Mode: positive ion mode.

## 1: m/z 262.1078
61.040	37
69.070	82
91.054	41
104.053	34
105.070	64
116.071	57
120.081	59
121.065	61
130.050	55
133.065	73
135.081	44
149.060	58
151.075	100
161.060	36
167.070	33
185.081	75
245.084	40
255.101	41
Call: Tentative composition C14H16NO4+. Retention time: 1.7 min.
Peaks: m/z 69.070 C5H9+; m/z 91.054 C7H7+; m/z 105.070 C8H9+; m/z 116.071 C5H10NO2+; m/z 120.081 C8H10N+; m/z 121.065 C8H9O+; m/z 130.050 C5H8NO3+; m/z 133.065 C9H9O+; m/z 135.081 C9H11O+; m/z 149.060 C9H9O2+; m/z 151.075 C9H11O2+; m/z 161.060 C10H9O2+; m/z 167.070 C9H11O3+ (C5H5NO lost); m/z 185.081 C9H13O4+ (C5H3N lost)

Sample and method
Sample origin: Homo sapiens
Instrument: Q Exactive
Method: C18 RP-UHPLC, positive mode, Q Exactive
Material: urine
Clinical group: type 1 diabetes, overweight
Dataset: IIN - Seed Urine Data
Repository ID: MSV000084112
